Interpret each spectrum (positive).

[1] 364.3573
55.055  214 C4H7+;
57.070  270 C4H9+;
67.055  341 C5H7+;
69.070  519 C5H9+;
71.086  183 C5H11+;
81.070  856 C6H9+;
83.086  723 C6H11+;
93.070  155 C7H9+;
95.085  868 C7H11+;
97.101  502 C7H13+;
100.076  153 C5H10NO+;
107.085  120 C8H11+;
109.101  534 C8H13+;
111.080  137 C7H11O+;
111.117  234 C8H15+;
121.101  255 C9H13+;
123.117  315 C9H15+;
128.107  159 C7H14NO+;
133.101  145 C10H13+;
135.117  283 C10H15+;
137.133  239 C10H17+;
147.117  189 C11H15+;
149.133  141 C11H17+;
151.148  135 C11H19+;
175.148  142 C13H19+;
329.319  270 C24H41+ loss of H2O + NH3;
347.331  999 C24H43O+ loss of NH3;
364.358  371 C24H46NO+ (precursor)
Annotation?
C24H46NO+; most likely C24H45NO as [M+H]+. No structure assigned. Confidence 0.82. Eluted at 549 s.

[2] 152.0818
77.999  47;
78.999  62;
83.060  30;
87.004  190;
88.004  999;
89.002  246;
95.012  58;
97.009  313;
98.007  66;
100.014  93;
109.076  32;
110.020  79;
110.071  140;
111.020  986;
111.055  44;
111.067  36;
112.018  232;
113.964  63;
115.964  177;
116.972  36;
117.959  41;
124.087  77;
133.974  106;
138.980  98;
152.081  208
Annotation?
Best ion formula, uncertain: C7H10N3O+. This scan alone may not settle the call. Much of the strong signal is not assigned to this ion. Eluted at 550 s.

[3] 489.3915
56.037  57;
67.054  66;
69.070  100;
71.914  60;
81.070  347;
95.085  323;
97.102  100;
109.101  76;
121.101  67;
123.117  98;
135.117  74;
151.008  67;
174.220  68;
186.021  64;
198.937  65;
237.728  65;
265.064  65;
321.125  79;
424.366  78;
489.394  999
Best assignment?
Fragments with one fitting formula: 135.117 C10H15+, 123.117 C9H15+, 121.101 C9H13+, 109.101 C8H13+, 97.102 C7H13+, 95.085 C7H11+, 81.070 C6H9+, 69.070 C5H9+, 67.054 C5H7+. No confident formula. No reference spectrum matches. Eluted at 554 s.

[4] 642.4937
67.055  250 C5H7+;
71.086  205 C5H11+;
81.070  301 C6H9+;
83.086  151 C6H11+;
93.070  326 C7H9+;
95.085  646 C7H11+;
97.101  208 C7H13+;
99.080  300 C6H11O+;
107.049  148 C7H7O+;
107.085  248 C8H11+;
109.101  590 C8H13+;
119.085  207 C9H11+;
121.101  478 C9H13+;
125.096  238 C8H13O+;
135.117  509 C10H15+;
137.096  215 C9H13O+;
145.101  270 C11H13+;
155.107  384 C9H15O2+;
163.112  619 C11H15O+;
181.122  167 C11H17O2+;
189.112  319 C9H17O4+;
227.128  999 C12H19O4+;
245.138  224 C12H21O5+;
325.200  418 C18H29O5+;
437.364  154 C27H49O4+;
455.351  162;
473.362  197;
491.373  571
Annotation?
C36H68NO8+; most likely C36H64O8 as [M+NH4]+. No structure assigned. Confidence 0.89. Eluted at 551 s.

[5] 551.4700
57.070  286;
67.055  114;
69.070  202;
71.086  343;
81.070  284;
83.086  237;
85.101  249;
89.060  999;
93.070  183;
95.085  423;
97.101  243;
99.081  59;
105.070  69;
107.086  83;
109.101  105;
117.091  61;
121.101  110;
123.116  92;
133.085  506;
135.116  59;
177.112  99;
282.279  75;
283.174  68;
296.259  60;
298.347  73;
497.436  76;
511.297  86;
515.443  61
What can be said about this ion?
Fragments with one fitting formula: 135.116 C10H15+, 133.085 C6H13O3+, 123.116 C9H15+, 121.101 C9H13+, 117.091 C6H13O2+, 109.101 C8H13+, 107.086 C8H11+, 105.070 C8H9+, 99.081 C6H11O+, 97.101 C7H13+, 95.085 C7H11+, 93.070 C7H9+, 89.060 C4H9O2+, 85.101 C6H13+, 83.086 C6H11+, 81.070 C6H9+, 71.086 C5H11+, 69.070 C5H9+, 67.055 C5H7+, 57.070 C4H9+. No confident formula. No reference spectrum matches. Eluted at 552 s.

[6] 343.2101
57.070  243 C4H9+;
67.055  388 C5H7+;
69.070  122 C5H9+;
71.086  539 C5H11+;
79.054  235 C6H7+;
81.070  315 C6H9+;
85.101  73 C6H13+;
93.070  326 C7H9+;
95.085  752 C7H11+;
97.101  216 C7H13+;
99.080  336 C6H11O+;
107.085  219 C8H11+;
109.101  841 C8H13+;
119.085  122 C9H11+;
121.101  451 C9H13+;
125.096  237 C8H13O+;
135.117  409 C10H15+;
137.096  276 C9H13O+;
145.101  255 C11H13+;
155.107  493 C9H15O2+;
163.112  839 C11H15O+;
181.123  75 C11H17O2+;
189.112  284 C9H17O4+;
191.107  86;
227.128  999 C12H19O4+;
283.263  780;
284.267  315;
325.203  144
Annotation?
Best ion formula, uncertain: C18H31O6+. Confidence 0.69. Eluted at 549 s.

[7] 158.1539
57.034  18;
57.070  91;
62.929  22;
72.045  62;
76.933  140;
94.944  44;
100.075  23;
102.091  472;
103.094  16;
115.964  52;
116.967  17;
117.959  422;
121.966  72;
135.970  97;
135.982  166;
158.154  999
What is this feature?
C9H20NO+; most likely C9H19NO as [M+H]+. No structure assigned. Eluted at 554 s.

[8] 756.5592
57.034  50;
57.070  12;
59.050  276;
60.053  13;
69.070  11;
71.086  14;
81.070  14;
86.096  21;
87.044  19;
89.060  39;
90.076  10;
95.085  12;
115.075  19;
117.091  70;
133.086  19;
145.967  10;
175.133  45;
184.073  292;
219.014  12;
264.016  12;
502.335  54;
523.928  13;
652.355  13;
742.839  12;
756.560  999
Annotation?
Fragments with one fitting formula: 133.086 C6H13O3+, 117.091 C6H13O2+, 115.075 C6H11O2+, 89.060 C4H9O2+, 87.044 C4H7O2+, 86.096 C5H12N+, 59.050 C3H7O+, 57.034 C3H5O+. No confident formula. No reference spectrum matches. Eluted at 553 s.

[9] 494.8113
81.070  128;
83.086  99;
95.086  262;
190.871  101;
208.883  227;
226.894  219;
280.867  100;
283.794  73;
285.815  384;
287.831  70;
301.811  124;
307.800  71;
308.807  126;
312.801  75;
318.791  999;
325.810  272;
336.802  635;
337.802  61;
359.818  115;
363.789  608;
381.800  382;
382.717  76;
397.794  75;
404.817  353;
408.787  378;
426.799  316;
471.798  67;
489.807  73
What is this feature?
Likely inorganic or metal-containing ion. Confidence 0.80. Eluted at 556 s.

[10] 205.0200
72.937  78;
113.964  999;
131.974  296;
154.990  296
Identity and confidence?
Likely inorganic or metal-containing ion. Confidence 0.80. Eluted at 553 s.

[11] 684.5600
57.034  111 C3H5O+;
57.070  97 C4H9+;
59.011  47;
59.050  999 C3H7O+;
69.071  50 C5H9+;
81.070  61 C6H9+;
83.086  58 C6H11+;
84.877  50;
87.044  118 C4H7O2+;
89.060  463;
115.075  88 C6H11O2+;
117.091  97 C6H13O2+;
133.086  270;
177.111  77;
220.788  50;
279.873  54
Annotation?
[M+NH4]+ of C36H74O10; a weak lead is CCCCCCCCCCCCCCOCC(C)OCC(C)OCC(C)OCC(C)OCCOCCOCCOCCOCCO or something close to it. Class: Organooxygen compounds. Confidence 0.52. Eluted at 550 s.
Possible structures for C36H74O10 [M+NH4]+ (probability): CCCCCCCCCCCCCCCCCCOCCOCCOCCOCCOCCOCCOCCOCCOCCO, p=18% | CCCCCCCCCCCCCCOCC(C)OCC(C)OCC(C)OCC(C)OCCOCCOCCOCCOCCO, p=12% | CCCCCCCCCCCCCCCCOCC(C)OCC(C)OCCOCCOCCOCCOCCOCCOCCO, p=11% | CCCCCCCCCCCCCCCOCC(C)OCC(C)OCC(C)OCCOCCOCCOCCOCCOCCO, p=7% | CCCCCCCCCCCCCOCC(C)OCC(C)OCC(C)OCC(C)OCC(C)OCCOCCOCCOCCO, p=4% | something else, p=48%

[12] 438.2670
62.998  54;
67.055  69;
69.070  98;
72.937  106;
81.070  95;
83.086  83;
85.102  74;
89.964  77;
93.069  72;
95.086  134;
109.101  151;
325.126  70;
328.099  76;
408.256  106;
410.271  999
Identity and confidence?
Mass differences fit CO to 410.271, CH2O to 408.256. Formula candidates: C24H40NO4S+ 0.89. Top candidate: [M+H]+ of C24H39NO4S. Assuming C24H40NO4S+: fragments: 410.271 C23H40NO3S+, 408.256 C23H38NO3S+, 109.101 C8H13+, 95.086 C7H11+, 93.069 C7H9+, 89.964 CNO2S+, 85.102 C6H13+, 83.086 C6H11+, 81.070 C6H9+, 69.070 C5H9+, 67.055 C5H7+. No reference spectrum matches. Eluted at 548 s.

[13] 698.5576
57.034  112 C3H5O+;
59.050  532 C3H7O+;
67.055  37;
87.044  47 C4H7O2+;
89.060  106;
95.086  37;
99.080  34;
111.044  41 C6H7O2+;
115.075  40 C6H11O2+;
117.091  98 C6H13O2+;
133.086  48;
250.253  51 C17H32N+;
262.253  999 C18H32N+;
263.257  35;
264.269  40 C18H34N+;
280.265  44;
518.491  35
Which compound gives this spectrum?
A weak lead: HexCer 34:2;O2, C40H75NO8, [M+H]+. Confidence 0.57. Eluted at 557 s.

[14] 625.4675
59.050  322 C3H7O+;
67.055  234 C5H7+;
69.070  239 C5H9+;
71.086  140 C5H11+;
79.054  222 C6H7+;
81.070  433 C6H9+;
83.049  97 C5H7O+;
83.086  129 C6H11+;
91.054  253 C7H7+;
93.070  364 C7H9+;
95.086  499 C7H11+;
97.101  81 C7H13+;
99.080  339 C6H11O+;
107.086  79 C8H11+;
109.101  110 C8H13+;
119.086  226 C9H11+;
121.101  478 C9H13+;
131.085  124 C10H11+;
133.101  94 C10H13+;
135.117  468 C10H15+;
145.101  244 C11H13+;
149.096  80 C10H13O+;
163.112  521 C11H15O+;
181.121  85;
227.128  999 C12H19O4+;
325.200  174 C18H29O5+;
473.365  77;
491.376  235
Best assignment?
C36H65O8+; most likely C36H64O8 as [M+H]+. No structure assigned. Another ion of the same compound would help confirm this. Confidence 0.89. Eluted at 552 s.

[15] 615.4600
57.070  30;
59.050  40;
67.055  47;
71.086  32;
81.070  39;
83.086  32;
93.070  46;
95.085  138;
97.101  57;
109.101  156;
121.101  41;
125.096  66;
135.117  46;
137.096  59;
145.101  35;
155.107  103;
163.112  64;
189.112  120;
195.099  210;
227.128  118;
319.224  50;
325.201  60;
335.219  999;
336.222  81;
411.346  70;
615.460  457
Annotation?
Fragments with one fitting formula: 163.112 C11H15O+, 155.107 C9H15O2+, 137.096 C9H13O+, 125.096 C8H13O+, 109.101 C8H13+, 97.101 C7H13+, 95.085 C7H11+. No confident formula. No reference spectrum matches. Eluted at 548 s.

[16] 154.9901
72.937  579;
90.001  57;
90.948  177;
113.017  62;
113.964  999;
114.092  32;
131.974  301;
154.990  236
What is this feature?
Likely inorganic or metal-containing ion. Confidence 0.80. Eluted at 550 s.

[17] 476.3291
57.070  77 C4H9+;
67.055  59 C5H7+;
69.070  63 C5H9+;
81.070  39;
93.070  43 C7H9+;
95.085  156 C7H11+;
97.086  37;
97.101  63 C7H13+;
109.101  69 C8H13+;
122.057  172;
123.117  34;
178.120  65;
235.052  386 C12H12O3P+;
291.114  442 C16H20O3P+;
339.161  35;
347.177  999 C20H28O3P+;
348.181  44;
395.295  83;
403.240  408 C24H36O3P+ loss of C4H11N;
459.304  55
What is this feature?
[M+NH4]+ of C28H43O3P; best candidate, uncertain: bis(2,4-ditert-butylphenyl) hydrogen phosphite, CC(C)(C)c1ccc(OP(O)Oc2ccc(C(C)(C)C)cc2C(C)(C)C)c(C(C)(C)C)c1. Class: Benzene and substituted derivatives. Confidence 0.55. Eluted at 551 s.
Possible structures for C28H43O3P [M+NH4]+ (probability): bis(2,4-ditert-butylphenyl) hydrogen phosphite, CC(C)(C)c1ccc(OP(O)Oc2ccc(C(C)(C)C)cc2C(C)(C)C)c(C(C)(C)C)c1, p=55% | something else, p=45%

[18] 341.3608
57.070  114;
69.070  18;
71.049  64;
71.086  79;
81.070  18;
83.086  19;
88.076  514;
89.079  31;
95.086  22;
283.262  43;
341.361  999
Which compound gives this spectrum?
C22H46NO+; most likely C22H45NO as [M+H]+. No structure assigned. The selected precursor is its M+1 isotope peak. Confidence 0.84. Eluted at 556 s.

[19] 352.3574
55.055  244 C4H7+;
57.070  581 C4H9+;
67.055  193 C5H7+;
69.070  753 C5H9+;
71.086  453 C5H11+;
81.070  465 C6H9+;
83.086  796 C6H11+;
85.101  258 C6H13+;
93.070  189 C7H9+;
95.085  502 C7H11+;
97.065  192 C6H9O+;
97.101  799 C7H13+;
100.076  223 C5H10NO+;
107.085  211 C8H11+;
109.101  383 C8H13+;
111.080  195 C7H11O+;
111.117  343 C8H15+;
114.091  268 C6H12NO+;
121.101  354 C9H13+;
123.117  177 C9H15+;
125.096  177 C8H13O+;
128.107  177 C7H14NO+;
135.117  378 C10H15+;
149.132  272 C11H17+;
163.148  165 C12H19+;
317.320  312 C23H41+ loss of H2O + NH3;
335.330  385 C23H43O+ loss of NH3;
352.357  999 C23H46NO+ (precursor)
Annotation?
C23H46NO+; most likely C23H45NO as [M+H]+. No structure assigned. Class: Fatty Acyls. Confidence 0.93. Eluted at 557 s.

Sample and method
Species: Mus musculus
Mass spectrometer: Q Exactive
Extract: methanol-water (4:1)
Method: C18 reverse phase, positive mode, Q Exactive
Strain: C57BL/6N
Material: serum
Treatment: sleep deprivation
Data set: ONR Primary - plasma
Accession: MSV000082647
